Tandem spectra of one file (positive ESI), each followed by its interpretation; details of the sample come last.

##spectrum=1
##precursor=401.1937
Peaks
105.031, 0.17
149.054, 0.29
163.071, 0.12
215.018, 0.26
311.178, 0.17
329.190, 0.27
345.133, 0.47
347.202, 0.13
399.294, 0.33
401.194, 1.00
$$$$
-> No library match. No formula scored well. Neutral losses: C4H8 to 345.133. RT = 6.3 min

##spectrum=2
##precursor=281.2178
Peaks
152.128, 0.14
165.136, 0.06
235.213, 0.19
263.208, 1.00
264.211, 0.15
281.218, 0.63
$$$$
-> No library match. No formula scored well. Neutral losses: H2O to 263.208, CH2O2 to 235.213. RT = 4.1 min

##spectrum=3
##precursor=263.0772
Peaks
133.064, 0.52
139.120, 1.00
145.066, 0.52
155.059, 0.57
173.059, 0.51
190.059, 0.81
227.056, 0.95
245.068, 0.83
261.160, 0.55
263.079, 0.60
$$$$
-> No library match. No formula scored well. Neutral losses: H2O to 245.068, 2 H2O to 227.056. RT = 3.5 min

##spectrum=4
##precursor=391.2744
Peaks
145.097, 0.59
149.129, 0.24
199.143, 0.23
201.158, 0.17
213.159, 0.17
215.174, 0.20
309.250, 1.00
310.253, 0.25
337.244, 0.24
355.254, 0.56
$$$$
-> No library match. No formula scored well. Neutral losses: 2 H2O to 355.254, 3 H2O to 337.244. RT = 5.6 min

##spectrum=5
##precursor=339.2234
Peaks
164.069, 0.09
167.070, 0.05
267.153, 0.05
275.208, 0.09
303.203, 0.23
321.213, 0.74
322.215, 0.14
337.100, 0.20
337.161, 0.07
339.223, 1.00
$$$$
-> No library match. Candidate ion formulas, none certain: C13H31N4O6+ (74% of fragment height). Neutral losses: H2O to 321.213, 2 H2O to 303.203, CH2O2 + H2O to 275.208. RT = 3.6 min

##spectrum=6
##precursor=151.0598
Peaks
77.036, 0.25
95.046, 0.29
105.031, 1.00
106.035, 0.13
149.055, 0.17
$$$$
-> Likely formula C6H6N4O ([M+H]+, ion C6H7N4O+). A better scan would help confirm this. RT = 6.0 min

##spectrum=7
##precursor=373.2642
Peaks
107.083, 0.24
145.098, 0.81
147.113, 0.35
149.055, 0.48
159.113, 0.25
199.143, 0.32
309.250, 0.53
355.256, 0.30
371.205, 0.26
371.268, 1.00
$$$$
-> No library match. No formula scored well. Neutral losses: H2O to 355.256, CH2O2 + H2O to 309.250. RT = 5.7 min

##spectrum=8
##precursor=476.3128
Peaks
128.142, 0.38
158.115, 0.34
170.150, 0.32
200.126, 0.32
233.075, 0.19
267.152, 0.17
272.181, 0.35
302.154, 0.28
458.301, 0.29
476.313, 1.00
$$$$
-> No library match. No formula scored well. Neutral losses: H2O to 458.301. Fragments with one fitting formula: 128.142 C8H18N+. RT = 4.3 min

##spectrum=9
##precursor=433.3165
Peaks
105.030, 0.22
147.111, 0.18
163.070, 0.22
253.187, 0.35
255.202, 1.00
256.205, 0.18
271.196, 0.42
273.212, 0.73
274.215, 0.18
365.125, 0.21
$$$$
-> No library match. No formula scored well. Fragments with one fitting formula: 147.111 C6H15N2O2+. RT = 6.7 min

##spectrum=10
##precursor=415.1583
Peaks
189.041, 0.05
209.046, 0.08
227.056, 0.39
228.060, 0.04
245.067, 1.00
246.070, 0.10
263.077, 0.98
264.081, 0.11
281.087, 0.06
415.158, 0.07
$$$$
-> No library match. No formula scored well. RT = 3.5 min

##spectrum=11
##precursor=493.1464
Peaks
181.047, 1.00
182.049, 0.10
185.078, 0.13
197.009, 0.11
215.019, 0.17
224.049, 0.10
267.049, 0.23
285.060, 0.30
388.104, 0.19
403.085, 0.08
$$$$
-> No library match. Candidate ion formulas, none certain: C22H25N2O11+ (93% of fragment height). RT = 3.7 min

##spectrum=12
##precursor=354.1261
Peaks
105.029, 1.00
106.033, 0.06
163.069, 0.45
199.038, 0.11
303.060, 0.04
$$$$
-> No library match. Candidate ion formulas, none certain: C16H21FN3O3S+ (92% of fragment height). RT = 6.7 min

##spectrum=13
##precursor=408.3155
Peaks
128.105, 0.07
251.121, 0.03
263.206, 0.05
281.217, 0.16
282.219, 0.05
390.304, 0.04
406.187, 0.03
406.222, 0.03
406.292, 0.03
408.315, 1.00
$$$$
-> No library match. No formula scored well. Neutral losses: H2O to 390.304. RT = 4.3 min

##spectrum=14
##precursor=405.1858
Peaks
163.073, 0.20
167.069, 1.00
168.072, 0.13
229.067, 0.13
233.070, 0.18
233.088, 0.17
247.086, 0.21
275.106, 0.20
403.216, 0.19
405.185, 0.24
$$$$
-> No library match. Candidate ion formulas, none certain: C21H29N2O4S+ (90% of fragment height). RT = 3.5 min

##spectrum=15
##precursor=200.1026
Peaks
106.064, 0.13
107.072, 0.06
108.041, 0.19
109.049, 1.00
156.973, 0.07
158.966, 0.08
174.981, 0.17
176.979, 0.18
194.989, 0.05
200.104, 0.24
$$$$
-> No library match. Candidate ion formulas, none certain: C8H14N3O3+ (60% of fragment height). RT = 5.1 min

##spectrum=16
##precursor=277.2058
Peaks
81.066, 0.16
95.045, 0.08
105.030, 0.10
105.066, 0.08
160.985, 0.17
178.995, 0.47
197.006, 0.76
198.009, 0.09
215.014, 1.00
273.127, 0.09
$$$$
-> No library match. No formula scored well. RT = 6.8 min

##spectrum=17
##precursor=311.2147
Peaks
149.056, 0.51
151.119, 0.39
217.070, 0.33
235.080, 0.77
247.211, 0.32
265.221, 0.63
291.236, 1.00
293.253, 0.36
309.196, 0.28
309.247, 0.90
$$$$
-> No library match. No formula scored well. RT = 4.9 min

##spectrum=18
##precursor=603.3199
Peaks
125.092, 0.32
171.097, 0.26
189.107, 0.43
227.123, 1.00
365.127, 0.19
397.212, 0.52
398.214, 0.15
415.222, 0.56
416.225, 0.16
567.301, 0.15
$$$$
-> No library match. No formula scored well. Neutral losses: 2 H2O to 567.301. RT = 5.8 min

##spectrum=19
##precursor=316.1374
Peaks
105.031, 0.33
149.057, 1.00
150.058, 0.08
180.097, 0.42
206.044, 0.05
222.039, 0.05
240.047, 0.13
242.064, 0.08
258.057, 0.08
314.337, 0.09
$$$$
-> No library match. Candidate ion formulas, none certain: C12H23NNaO7+ (71% of fragment height). RT = 5.3 min

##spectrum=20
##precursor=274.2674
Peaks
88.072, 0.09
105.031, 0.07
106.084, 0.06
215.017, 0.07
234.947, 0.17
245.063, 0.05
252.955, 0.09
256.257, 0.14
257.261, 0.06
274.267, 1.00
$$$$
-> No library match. No formula scored well. Neutral losses: H2O to 256.257. RT = 5.3 min

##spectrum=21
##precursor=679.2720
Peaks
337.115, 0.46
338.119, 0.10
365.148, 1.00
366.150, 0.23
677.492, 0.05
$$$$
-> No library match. Candidate ion formulas, none certain: C37H43O12+ (66% of fragment height). RT = 9.2 min

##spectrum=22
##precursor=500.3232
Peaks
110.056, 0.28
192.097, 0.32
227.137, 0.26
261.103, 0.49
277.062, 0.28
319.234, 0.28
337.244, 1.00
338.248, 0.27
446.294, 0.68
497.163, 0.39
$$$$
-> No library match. No formula scored well. Neutral losses: 3 H2O to 446.294. RT = 5.8 min

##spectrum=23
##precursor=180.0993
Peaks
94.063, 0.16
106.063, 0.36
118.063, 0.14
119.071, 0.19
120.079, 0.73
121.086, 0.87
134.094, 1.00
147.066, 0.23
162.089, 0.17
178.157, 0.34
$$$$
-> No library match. No formula scored well. Neutral losses: H2O to 162.089, CH2O2 to 134.094, C2H4O2 to 120.079. RT = 3.7 min

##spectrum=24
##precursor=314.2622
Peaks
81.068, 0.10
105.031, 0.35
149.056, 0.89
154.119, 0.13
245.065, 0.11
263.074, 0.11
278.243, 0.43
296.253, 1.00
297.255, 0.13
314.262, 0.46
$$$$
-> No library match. No formula scored well. Neutral losses: H2O to 296.253, 2 H2O to 278.243. RT = 4.9 min

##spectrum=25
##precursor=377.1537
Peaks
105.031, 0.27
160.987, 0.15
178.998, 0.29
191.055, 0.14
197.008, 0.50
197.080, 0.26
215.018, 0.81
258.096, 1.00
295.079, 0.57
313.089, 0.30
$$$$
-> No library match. Candidate ion formulas, none certain: C15H25N2O9+ (93% of fragment height). RT = 4.6 min

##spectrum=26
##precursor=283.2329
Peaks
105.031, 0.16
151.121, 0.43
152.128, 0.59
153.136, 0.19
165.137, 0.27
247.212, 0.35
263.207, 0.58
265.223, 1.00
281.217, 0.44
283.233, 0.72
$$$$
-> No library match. No formula scored well. Neutral losses: H2O to 265.223, 2 H2O to 247.212. RT = 4.3 min

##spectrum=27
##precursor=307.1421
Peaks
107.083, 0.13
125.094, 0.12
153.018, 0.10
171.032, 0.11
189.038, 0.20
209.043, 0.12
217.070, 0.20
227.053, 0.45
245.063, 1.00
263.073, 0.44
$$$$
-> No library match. No formula scored well. RT = 5.7 min

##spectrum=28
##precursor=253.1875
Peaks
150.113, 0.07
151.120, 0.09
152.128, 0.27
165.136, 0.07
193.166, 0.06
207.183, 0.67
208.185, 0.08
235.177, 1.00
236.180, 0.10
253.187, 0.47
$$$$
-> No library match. No formula scored well. Neutral losses: H2O to 235.177, CH2O2 to 207.183. RT = 3.6 min

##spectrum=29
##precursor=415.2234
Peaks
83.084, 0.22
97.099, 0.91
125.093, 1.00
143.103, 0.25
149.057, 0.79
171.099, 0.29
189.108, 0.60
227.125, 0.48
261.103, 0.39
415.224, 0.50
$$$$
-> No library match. No formula scored well. Fragments with one fitting formula: 83.084 C6H11+. RT = 4.8 min

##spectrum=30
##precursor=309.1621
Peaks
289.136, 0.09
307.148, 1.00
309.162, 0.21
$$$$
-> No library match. Candidate ion formulas, none certain: C19H21N2O2+ (62% of fragment height); C18H26ClO2+ (63% of fragment height); C16H25N2O2S+ (67% of fragment height). RT = 3.6 min

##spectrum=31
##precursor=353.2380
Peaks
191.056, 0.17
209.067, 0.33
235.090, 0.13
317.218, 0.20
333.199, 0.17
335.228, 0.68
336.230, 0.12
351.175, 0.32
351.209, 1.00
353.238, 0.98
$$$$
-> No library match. No formula scored well. Neutral losses: H2O to 335.228, 2 H2O to 317.218. RT = 3.8 min

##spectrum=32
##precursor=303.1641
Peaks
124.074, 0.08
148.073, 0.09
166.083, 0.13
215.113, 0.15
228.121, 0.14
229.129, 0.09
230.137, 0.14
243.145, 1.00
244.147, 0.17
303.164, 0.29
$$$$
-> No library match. Candidate ion formulas, none certain: C12H23N4O5+ (93% of fragment height). Neutral losses: C2H4O2 to 243.145. RT = 4.8 min

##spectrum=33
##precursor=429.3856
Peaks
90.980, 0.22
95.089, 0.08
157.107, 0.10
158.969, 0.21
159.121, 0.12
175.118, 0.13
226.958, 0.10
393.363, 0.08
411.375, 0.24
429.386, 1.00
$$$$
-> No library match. No formula scored well. Neutral losses: H2O to 411.375, 2 H2O to 393.363. RT = 9.4 min

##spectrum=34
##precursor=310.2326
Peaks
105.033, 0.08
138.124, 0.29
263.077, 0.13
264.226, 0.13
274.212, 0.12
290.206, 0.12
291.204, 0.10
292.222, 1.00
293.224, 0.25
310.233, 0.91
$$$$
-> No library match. No formula scored well. Neutral losses: H2O to 292.222, 2 H2O to 274.212, CH2O2 to 264.226. RT = 4.1 min

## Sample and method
Species: Homo sapiens
Mass spectrometer: impact
Run details: material: Urine; method: C18 RP-UHPLC, positive mode, Bruker Maxis Impact
Dataset: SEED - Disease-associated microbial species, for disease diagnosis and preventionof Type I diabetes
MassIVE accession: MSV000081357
